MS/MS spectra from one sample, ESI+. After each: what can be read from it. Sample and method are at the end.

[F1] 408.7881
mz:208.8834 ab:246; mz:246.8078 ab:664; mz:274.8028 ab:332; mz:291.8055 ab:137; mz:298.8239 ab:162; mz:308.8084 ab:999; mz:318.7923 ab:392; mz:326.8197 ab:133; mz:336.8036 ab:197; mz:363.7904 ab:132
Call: Reads as inorganic or metal-containing ion. Collision energy 40.

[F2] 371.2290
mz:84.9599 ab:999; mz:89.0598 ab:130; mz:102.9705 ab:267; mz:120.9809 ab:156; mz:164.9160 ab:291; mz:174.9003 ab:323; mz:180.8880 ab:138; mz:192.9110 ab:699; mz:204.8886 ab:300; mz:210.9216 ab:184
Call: Composition C16H35O9+; not identified further. This scan alone may not settle the call. Much of the strong signal is not assigned to this ion. Collision energy 80.

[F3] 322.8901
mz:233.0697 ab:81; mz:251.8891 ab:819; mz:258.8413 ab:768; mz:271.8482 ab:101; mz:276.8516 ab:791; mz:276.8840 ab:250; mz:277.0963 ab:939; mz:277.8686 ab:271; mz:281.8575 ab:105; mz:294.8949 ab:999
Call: Reads as inorganic or metal-containing ion. Collision energy 20.

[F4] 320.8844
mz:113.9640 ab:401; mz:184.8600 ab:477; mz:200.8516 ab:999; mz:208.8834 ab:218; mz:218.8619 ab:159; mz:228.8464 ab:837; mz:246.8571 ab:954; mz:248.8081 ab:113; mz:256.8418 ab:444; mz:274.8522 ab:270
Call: Reads as inorganic or metal-containing ion. Collision energy 40.

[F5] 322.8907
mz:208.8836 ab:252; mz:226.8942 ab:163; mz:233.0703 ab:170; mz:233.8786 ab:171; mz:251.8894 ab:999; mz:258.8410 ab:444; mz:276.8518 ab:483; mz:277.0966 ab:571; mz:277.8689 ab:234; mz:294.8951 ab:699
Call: Reads as inorganic or metal-containing ion. Collision energy 25.

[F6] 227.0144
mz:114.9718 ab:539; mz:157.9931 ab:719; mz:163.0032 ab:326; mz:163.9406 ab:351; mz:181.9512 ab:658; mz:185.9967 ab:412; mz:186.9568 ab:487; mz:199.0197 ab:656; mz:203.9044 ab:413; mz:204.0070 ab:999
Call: Reads as inorganic or metal-containing ion. Collision energy 25.

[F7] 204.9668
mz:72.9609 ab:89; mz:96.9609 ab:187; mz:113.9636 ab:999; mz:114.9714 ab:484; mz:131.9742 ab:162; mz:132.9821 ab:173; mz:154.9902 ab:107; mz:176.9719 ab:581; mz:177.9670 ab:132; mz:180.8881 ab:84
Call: Reads as inorganic or metal-containing ion. Collision energy 20.

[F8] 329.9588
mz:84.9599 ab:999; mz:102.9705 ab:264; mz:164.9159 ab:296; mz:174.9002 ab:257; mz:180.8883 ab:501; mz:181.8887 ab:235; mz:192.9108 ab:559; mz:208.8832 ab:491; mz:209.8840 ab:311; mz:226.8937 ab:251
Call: Reads as inorganic or metal-containing ion. Collision energy 60.

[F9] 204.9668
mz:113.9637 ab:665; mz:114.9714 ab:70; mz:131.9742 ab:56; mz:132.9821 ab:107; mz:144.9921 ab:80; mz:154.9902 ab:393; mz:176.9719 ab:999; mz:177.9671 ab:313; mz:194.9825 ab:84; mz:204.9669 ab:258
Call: Reads as inorganic or metal-containing ion. Collision energy 10.

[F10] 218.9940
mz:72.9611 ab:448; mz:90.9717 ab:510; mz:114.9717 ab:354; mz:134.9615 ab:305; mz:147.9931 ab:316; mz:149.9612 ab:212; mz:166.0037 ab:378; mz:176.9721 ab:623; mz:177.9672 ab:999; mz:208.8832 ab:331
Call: Reads as inorganic or metal-containing ion. Collision energy 25.

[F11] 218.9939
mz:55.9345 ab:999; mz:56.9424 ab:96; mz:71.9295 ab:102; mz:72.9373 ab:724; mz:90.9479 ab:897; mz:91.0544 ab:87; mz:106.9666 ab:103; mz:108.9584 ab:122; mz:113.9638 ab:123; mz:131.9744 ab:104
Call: Reads as inorganic or metal-containing ion. Collision energy 80.

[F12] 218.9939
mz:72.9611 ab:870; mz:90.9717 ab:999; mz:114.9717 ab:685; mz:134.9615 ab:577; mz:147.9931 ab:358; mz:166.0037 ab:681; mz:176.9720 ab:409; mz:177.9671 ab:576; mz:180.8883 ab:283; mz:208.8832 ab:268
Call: Reads as inorganic or metal-containing ion. Collision energy 30.

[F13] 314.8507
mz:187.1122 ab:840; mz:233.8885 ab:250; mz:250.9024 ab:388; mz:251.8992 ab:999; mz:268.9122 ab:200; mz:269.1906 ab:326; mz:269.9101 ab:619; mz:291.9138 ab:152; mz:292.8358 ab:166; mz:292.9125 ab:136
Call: Reads as inorganic or metal-containing ion. Collision energy 20.

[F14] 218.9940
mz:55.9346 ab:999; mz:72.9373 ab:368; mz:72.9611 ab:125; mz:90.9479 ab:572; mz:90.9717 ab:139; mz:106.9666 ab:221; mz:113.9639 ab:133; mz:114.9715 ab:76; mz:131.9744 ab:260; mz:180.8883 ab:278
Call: Reads as inorganic or metal-containing ion. Collision energy 60.

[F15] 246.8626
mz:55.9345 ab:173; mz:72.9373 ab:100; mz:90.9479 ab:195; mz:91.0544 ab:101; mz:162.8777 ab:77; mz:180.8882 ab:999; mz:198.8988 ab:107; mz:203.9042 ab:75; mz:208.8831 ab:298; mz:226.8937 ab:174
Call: Reads as inorganic or metal-containing ion. Collision energy 50.

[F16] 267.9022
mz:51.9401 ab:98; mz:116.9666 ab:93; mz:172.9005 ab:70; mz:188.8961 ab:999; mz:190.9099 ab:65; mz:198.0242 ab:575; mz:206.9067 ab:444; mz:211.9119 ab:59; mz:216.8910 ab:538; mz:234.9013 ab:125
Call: Reads as inorganic or metal-containing ion. Collision energy 50.

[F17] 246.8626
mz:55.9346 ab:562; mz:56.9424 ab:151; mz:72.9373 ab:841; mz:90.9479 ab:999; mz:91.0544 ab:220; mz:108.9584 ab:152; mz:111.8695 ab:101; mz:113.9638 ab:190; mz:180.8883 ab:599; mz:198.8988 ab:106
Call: Reads as inorganic or metal-containing ion. Collision energy 80.

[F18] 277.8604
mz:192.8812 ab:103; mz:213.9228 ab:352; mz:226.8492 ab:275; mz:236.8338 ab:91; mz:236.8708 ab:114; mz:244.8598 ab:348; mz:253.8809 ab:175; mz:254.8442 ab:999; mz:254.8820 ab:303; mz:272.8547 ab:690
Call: Reads as inorganic or metal-containing ion. Collision energy 20.

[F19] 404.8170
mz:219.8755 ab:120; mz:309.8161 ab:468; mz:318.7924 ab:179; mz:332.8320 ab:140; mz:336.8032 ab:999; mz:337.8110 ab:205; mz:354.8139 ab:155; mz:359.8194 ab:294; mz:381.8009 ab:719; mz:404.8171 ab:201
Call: Reads as inorganic or metal-containing ion. Collision energy 25.

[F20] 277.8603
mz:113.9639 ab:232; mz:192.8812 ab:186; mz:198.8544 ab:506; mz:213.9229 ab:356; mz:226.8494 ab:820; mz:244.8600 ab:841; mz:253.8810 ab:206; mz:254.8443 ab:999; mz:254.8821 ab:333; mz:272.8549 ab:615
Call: Reads as inorganic or metal-containing ion. Collision energy 25.

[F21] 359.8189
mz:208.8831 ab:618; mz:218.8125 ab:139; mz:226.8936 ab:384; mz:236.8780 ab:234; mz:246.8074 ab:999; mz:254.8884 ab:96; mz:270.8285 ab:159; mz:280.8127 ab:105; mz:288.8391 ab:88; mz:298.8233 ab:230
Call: Reads as inorganic or metal-containing ion. Collision energy 50.

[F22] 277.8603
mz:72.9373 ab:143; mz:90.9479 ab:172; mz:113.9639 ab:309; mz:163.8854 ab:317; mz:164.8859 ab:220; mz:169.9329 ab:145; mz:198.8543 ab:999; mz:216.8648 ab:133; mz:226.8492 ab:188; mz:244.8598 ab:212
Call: Reads as inorganic or metal-containing ion. Collision energy 40.

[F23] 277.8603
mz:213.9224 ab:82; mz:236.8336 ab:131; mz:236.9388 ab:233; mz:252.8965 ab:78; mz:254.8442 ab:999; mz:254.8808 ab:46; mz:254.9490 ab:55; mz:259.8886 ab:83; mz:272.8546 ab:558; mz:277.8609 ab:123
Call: Reads as inorganic or metal-containing ion. Collision energy 10.

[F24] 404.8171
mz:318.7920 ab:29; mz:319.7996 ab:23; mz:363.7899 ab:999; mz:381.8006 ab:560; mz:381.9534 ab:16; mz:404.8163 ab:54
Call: Reads as inorganic or metal-containing ion. Collision energy 15.

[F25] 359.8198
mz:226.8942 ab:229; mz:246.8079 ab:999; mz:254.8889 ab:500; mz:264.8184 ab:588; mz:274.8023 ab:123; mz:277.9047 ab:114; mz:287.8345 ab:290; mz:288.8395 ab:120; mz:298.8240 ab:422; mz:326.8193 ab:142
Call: Reads as inorganic or metal-containing ion. This scan alone may not settle the call. Collision energy 40.

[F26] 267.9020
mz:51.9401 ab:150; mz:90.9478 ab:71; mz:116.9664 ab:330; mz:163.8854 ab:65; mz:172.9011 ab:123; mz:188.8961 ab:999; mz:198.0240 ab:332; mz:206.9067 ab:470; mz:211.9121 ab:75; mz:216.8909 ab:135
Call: Reads as inorganic or metal-containing ion. Collision energy 60.

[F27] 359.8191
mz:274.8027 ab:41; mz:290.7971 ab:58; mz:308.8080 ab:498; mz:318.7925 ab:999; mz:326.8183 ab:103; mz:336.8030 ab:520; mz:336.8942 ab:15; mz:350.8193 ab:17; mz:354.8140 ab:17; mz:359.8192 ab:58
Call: Reads as inorganic or metal-containing ion. Collision energy 20.

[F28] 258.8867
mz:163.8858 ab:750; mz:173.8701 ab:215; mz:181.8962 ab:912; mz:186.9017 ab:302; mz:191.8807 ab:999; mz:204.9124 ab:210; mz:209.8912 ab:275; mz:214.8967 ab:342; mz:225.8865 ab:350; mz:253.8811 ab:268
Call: Reads as inorganic or metal-containing ion. Collision energy 30.

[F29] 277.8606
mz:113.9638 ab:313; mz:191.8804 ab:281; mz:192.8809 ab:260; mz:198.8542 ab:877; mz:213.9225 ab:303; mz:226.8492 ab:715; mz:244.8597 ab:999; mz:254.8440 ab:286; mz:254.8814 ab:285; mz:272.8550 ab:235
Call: Reads as inorganic or metal-containing ion. Collision energy 30.

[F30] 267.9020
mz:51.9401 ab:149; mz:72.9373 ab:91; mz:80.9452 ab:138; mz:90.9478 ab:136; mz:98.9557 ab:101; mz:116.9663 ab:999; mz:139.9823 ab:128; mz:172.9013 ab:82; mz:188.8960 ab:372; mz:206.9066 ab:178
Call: Reads as inorganic or metal-containing ion. Collision energy 80.

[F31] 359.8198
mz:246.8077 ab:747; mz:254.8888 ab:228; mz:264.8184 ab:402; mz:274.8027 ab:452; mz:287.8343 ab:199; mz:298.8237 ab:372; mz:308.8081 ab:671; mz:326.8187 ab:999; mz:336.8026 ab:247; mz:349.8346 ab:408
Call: Reads as inorganic or metal-containing ion. Collision energy 30.

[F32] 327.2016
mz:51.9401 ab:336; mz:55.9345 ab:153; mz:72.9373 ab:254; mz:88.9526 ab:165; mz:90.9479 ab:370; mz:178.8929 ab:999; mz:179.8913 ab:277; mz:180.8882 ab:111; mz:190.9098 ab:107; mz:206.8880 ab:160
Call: Ion formula probably C14H31O8+. Much of the strong signal is not assigned to this ion. Collision energy 80.

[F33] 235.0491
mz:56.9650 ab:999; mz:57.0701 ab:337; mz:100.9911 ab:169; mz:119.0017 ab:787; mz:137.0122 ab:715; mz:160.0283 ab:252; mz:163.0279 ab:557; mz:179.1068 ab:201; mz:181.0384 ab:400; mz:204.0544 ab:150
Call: Likely calcium adduct ion: CaC7H15O6+. Collision energy 40.

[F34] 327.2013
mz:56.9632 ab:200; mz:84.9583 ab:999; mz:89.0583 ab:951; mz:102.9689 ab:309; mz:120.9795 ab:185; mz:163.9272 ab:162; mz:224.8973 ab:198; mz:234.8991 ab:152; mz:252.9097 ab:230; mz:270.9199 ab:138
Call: Ion formula probably C14H31O8+. This scan alone may not settle the call. Much of the strong signal is not assigned to this ion. Collision energy 50.

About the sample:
Source given for the study: Homo sapiens
Title: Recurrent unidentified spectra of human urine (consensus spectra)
